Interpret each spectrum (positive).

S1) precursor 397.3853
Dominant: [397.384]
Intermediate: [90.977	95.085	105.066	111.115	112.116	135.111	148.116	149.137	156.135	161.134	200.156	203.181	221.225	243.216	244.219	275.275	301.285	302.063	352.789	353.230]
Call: Ion formula probably C29H49+. A better scan would help confirm this. Retention time: 10.1 min.

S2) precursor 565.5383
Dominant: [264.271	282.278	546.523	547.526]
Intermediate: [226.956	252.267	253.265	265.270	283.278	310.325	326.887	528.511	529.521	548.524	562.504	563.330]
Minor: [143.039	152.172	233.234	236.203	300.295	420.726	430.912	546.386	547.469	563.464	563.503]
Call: Ion formula C36H70NO3+; adduct and structure open. What was isolated is the M+1 isotope of that ion. Retention time: 9.8 min.

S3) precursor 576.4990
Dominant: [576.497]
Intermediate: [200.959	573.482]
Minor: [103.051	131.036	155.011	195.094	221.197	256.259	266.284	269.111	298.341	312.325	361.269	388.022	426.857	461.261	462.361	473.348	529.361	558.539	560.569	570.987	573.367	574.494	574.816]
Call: Ion formula probably C34H67NNaO4+. Another ion of the same compound would help confirm this. Retention time: 9.4 min.

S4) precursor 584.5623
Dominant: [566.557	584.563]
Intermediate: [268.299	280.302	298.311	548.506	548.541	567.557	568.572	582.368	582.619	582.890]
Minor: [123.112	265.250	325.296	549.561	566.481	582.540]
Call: C36H74NO4+; most likely C36H73NO4 as [M+H]+. No structure assigned. Retention time: 9.8 min.

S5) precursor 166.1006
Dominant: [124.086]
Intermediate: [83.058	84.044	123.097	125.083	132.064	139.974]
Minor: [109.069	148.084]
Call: C8H12N3O+; most likely C8H11N3O as [M+H]+. No structure assigned. (p = 0.82). Retention time: 9.6 min.
Ranked candidates for C8H11N3O [M+H]+: CC(=O)Nc1ccc(C)c(N)n1 (in silico), p=8%; N-(2,4-diaminophenyl)acetamide, CC(=O)Nc1ccc(N)cc1N, p=8%; CC(=O)Nc1nc(N)ccc1C (in silico), p=4%; CC(=O)Nc1cc(C)cc(N)n1 (in silico), p=4%; not listed, p=76%
Assigned peaks: 84.044: C4H6NO+; 124.086: C6H10N3+

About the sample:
Source: Homo sapiens
Mass spectrometer: impact
This injection: extract: ethanol-water (9:1); method: C18 reverse phase, ESI positive, Maxis Impact HD; clinical group: healthy; material: feces; time: day 18
Project: Malawi Legume Study
MassIVE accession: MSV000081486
